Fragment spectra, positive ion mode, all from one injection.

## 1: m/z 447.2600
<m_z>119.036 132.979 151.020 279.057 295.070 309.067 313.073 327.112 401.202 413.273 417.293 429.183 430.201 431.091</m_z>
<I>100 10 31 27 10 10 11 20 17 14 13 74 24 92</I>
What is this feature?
Losses from the precursor: H2S to 413.273. No confident formula. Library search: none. Retention 8.2 min.

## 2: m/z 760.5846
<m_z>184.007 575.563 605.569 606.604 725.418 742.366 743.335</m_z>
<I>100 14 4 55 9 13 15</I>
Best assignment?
Ion formula probably C42H83NO8P+. A better scan would help confirm this. (p = 0.76). Retention 8.9 min.

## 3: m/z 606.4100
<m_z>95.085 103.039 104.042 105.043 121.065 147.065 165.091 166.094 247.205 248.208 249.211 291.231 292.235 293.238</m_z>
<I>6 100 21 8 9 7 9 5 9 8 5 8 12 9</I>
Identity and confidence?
By mass alone: 121.065 C8H9O+, 103.039 C4H7O3+, 95.085 C7H11+. Candidate ion formulas, none certain: C33H56N3O7+ (score 0.19, explains 79%). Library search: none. Retention 16.5 min.

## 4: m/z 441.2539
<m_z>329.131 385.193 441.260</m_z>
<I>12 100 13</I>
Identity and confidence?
Losses from the precursor: C4H8 to 385.193. Candidate ion formulas, none certain: C28H38ClO2+ (score 0.10, explains 69%). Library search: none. Retention 22.4 min.

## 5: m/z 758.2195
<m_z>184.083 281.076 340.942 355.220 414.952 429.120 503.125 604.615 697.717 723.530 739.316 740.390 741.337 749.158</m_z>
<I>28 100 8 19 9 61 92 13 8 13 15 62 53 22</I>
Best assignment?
Reads as siloxane background ion. A better scan would help confirm this. (p = 0.93). Retention 3.0 min.

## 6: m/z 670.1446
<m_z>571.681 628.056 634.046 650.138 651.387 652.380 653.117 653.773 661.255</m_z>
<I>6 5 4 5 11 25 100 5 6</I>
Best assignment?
Losses from the precursor: NH3 to 653.117. Candidate ion formulas, none certain: C25H31ClF2N3O14+ (score 0.19, explains 34%); C24H31F2N3O15P+ (score 0.15, explains 34%); C30H35BrF2NO9+ (score 0.14, explains 34%). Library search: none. Retention 3.1 min.

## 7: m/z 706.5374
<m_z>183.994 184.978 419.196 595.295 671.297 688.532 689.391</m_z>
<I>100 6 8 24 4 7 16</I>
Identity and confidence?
Ion formula probably C38H77NO8P+. Retention 11.9 min.

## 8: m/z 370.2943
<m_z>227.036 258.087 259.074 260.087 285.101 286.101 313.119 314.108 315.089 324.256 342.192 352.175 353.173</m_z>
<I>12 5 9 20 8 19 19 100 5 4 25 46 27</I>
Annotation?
Ion formula probably C21H40NO4+. Some main peaks are unassigned, so the spectrum may be mixed. Retention 18.8 min.

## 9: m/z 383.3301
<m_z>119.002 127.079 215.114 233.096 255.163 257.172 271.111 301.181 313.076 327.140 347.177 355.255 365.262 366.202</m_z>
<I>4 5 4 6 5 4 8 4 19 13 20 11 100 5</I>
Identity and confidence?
Composition C27H43O+; not identified further. A better scan would help confirm this. Some main peaks are unassigned, so the spectrum may be mixed. Retention 14.1 min.

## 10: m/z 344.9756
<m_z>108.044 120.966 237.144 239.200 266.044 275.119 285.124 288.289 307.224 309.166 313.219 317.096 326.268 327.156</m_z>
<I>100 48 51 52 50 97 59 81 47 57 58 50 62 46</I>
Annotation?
By mass alone: 108.044 C6H6NO+. No confident formula. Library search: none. Retention 9.1 min.

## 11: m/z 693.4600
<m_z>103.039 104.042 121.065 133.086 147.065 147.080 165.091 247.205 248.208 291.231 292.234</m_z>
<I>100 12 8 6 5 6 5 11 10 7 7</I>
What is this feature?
By mass alone: 133.086 C6H13O3+, 121.065 C8H9O+, 103.039 C4H7O3+. No confident formula. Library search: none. Retention 15.7 min.

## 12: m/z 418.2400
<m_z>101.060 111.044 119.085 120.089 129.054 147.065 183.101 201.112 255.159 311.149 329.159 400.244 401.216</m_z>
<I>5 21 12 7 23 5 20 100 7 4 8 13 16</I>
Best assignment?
By mass alone: 129.054 C6H9O3+, 119.085 C9H11+, 111.044 C6H7O2+, 101.060 C5H9O2+. Candidate ion formulas, none certain: C18H37NNaO8+ (score 0.28, explains 67%). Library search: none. Retention 0.6 min.

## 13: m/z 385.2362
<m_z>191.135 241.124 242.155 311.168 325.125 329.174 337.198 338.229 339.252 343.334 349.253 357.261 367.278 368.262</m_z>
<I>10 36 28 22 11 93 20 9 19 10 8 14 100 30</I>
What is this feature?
Ion formula probably C24H33O4+. Some main peaks are unassigned, so the spectrum may be mixed. Retention 18.8 min.

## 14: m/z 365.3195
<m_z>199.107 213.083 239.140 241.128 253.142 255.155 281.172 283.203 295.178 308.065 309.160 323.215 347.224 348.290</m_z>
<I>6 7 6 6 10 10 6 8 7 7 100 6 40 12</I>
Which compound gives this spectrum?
Ion formula probably C27H41+. Another ion of the same compound would help confirm this. Some main peaks are unassigned, so the spectrum may be mixed. Retention 21.4 min.

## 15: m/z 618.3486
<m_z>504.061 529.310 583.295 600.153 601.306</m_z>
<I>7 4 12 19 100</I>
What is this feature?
Composition C30H52NO12+; not identified further. A better scan would help confirm this. Retention 8.0 min.

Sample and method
Organism or sample type: Homo sapiens
Instrument: LTQ Orbitrap Velos
Study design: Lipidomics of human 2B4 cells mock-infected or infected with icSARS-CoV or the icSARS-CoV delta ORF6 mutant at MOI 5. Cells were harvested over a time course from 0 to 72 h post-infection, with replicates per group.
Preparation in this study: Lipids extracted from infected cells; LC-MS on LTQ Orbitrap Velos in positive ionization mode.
Time: 48 h post-infection
Treatment: mock infection
Method: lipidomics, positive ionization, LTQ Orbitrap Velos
Dose: MOI 5
Material: cells
Strain: 2B4
Dataset: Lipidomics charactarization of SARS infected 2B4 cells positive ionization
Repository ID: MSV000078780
